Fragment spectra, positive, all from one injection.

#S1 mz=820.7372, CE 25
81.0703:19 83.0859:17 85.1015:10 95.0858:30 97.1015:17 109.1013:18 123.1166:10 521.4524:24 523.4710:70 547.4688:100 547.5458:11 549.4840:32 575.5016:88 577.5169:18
Composition C51H98NO6+; not identified further. RT 17.5 min.

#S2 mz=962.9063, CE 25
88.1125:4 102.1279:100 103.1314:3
Tentative composition C61H120NO6+. Confidence 0.85. RT 17.5 min.

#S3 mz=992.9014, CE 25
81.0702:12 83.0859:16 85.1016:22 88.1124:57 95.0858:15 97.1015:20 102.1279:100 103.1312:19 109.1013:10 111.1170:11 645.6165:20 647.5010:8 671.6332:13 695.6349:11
Tentative composition C65H118NO5+. Another ion of the same compound would help confirm this. Confidence 0.63. RT 17.5 min.
Annotated peaks: 81.0702 C6H9+; 83.0859 C6H11+; 85.1016 C6H13+; 88.1124 C5H14N+; 95.0858 C7H11+; 97.1015 C7H13+; 102.1279 C6H16N+; 109.1013 C8H13+; 111.1170 C8H15+; 645.6165 C43H81O3+; 671.6332 C45H83O3+; 695.6349 C47H83O3+

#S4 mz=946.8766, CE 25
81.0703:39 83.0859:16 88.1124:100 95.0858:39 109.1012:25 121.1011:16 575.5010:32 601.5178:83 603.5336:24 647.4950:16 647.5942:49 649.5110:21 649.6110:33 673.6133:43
Composition C60H116NO6+; not identified further. Class: Glycerolipids. This scan alone may not settle the call. Confidence 0.94. The spectrum may be mixed. RT 17.6 min.
Annotated peaks: 81.0703 C6H9+; 83.0859 C6H11+; 95.0858 C7H11+; 109.1012 C8H13+; 121.1011 C9H13+; 603.5336 C39H71O4+; 673.6133 C44H81O4+

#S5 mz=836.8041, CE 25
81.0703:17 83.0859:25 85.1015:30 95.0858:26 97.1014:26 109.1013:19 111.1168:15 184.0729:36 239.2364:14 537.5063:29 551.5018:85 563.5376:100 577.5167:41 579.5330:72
Small ions: 111.1168 C8H15+, 109.1013 C8H13+, 97.1014 C7H13+, 95.0858 C7H11+, 85.1015 C6H13+, 83.0859 C6H11+, 81.0703 C6H9+. The spectrum may be mixed. RT 17.4 min.

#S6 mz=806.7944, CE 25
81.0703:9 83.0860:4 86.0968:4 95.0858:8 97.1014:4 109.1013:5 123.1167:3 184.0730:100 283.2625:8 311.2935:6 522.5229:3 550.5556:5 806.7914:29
Small ions: 95.0858 C7H11+, 81.0703 C6H9+. RT 17.4 min.

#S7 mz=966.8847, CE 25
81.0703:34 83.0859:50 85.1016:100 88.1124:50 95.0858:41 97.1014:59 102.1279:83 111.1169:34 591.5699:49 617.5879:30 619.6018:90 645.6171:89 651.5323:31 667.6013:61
Tentative composition C63H116NO5+. Another ion of the same compound would help confirm this. Confidence 0.57. RT 17.4 min.
Annotated peaks: 81.0703 C6H9+; 83.0859 C6H11+; 85.1016 C6H13+; 88.1124 C5H14N+; 95.0858 C7H11+; 97.1014 C7H13+; 102.1279 C6H16N+; 111.1169 C8H15+; 591.5699 C39H75O3+; 617.5879 C41H77O3+; 619.6018 C41H79O3+; 645.6171 C43H81O3+; 667.6013 C45H79O3+

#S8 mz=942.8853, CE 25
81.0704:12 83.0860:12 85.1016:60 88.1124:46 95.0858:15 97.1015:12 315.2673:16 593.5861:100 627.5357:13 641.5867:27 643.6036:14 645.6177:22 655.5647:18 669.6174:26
Tentative composition C61H116NO5+. Another ion of the same compound would help confirm this. Confidence 0.53. RT 17.6 min.
Annotated peaks: 81.0704 C6H9+; 83.0860 C6H11+; 85.1016 C6H13+; 88.1124 C5H14N+; 95.0858 C7H11+; 97.1015 C7H13+; 593.5861 C39H77O3+; 641.5867 C43H77O3+; 643.6036 C43H79O3+; 645.6177 C43H81O3+; 669.6174 C45H81O3+

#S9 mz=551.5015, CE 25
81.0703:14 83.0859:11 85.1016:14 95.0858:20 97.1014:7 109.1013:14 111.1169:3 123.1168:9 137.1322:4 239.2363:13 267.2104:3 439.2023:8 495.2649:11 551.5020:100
Tentative composition C35H67O4+. RT 17.5 min.
Annotated peaks: 81.0703 C6H9+; 83.0859 C6H11+; 85.1016 C6H13+; 95.0858 C7H11+; 97.1014 C7H13+; 109.1013 C8H13+; 111.1169 C8H15+; 123.1168 C9H15+; 137.1322 C10H17+; 239.2363 C16H31O+; 267.2104 C20H27+; 551.5020 C35H67O4+ precursor

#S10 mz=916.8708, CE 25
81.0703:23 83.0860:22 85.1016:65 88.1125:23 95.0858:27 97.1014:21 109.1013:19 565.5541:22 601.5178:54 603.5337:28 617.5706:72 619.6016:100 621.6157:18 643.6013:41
Tentative composition C59H114NO5+. Class: Glycerolipids. This scan alone may not settle the call. Confidence 0.89. RT 17.6 min.
Annotated peaks: 81.0703 C6H9+; 83.0860 C6H11+; 85.1016 C6H13+; 95.0858 C7H11+; 97.1014 C7H13+; 109.1013 C8H13+; 565.5541 C37H73O3+; 603.5337 C39H71O4+; 619.6016 C41H79O3+; 643.6013 C43H79O3+

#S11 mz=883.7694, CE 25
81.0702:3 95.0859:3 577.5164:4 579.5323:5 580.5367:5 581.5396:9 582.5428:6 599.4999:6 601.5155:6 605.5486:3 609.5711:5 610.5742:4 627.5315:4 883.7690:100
Tentative composition C55H104NaO6+. Class: Glycerolipids. Confidence 0.75. RT 17.5 min.
Annotated peaks: 81.0702 C6H9+; 95.0859 C7H11+; 577.5164 C35H70NaO4+; 579.5323 C35H72NaO4+; 599.4999 C37H68NaO4+; 601.5155 C37H70NaO4+; 605.5486 C37H74NaO4+; 627.5315 C39H72NaO4+; 883.7690 C55H104NaO6+ precursor

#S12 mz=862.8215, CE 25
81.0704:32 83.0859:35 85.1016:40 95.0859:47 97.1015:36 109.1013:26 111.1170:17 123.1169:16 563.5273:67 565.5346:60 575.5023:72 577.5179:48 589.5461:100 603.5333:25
Composition C55H108NO5+; not identified further. Class: Glycerolipids. This scan alone may not settle the call. Confidence 0.97. RT 17.4 min.
Annotated peaks: 81.0704 C6H9+; 83.0859 C6H11+; 85.1016 C6H13+; 95.0859 C7H11+; 97.1015 C7H13+; 109.1013 C8H13+; 111.1170 C8H15+; 123.1169 C9H15+; 577.5179 C37H69O4+; 589.5461 C38H71NO3+•

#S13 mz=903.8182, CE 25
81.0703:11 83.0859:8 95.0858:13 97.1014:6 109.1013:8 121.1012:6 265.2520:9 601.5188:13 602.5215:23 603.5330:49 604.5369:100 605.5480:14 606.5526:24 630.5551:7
Composition C57H108NO6+; not identified further. The selected precursor is its M+1 isotope peak. RT 17.4 min.

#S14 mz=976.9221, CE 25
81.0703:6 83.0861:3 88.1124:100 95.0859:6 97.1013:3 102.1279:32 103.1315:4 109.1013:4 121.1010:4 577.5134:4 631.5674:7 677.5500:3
Tentative composition C62H122NO6+. This scan alone may not settle the call. Confidence 0.80. RT 17.5 min.
Annotated peaks: 81.0703 C6H9+; 95.0859 C7H11+; 109.1013 C8H13+

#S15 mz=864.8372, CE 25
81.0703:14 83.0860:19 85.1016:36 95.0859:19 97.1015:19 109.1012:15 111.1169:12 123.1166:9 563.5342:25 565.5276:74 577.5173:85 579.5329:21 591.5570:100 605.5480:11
Composition C55H110NO5+; not identified further. Class: Glycerolipids. This scan alone may not settle the call. Confidence 0.93. RT 17.6 min.
Annotated peaks: 81.0703 C6H9+; 83.0860 C6H11+; 85.1016 C6H13+; 95.0859 C7H11+; 97.1015 C7H13+; 109.1012 C8H13+; 111.1169 C8H15+; 123.1166 C9H15+

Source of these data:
Acquired on: Thermo Q Exactive Plus Orbitrap
Method: positive mode, reversed phase C18
Run type: pooled QC
Run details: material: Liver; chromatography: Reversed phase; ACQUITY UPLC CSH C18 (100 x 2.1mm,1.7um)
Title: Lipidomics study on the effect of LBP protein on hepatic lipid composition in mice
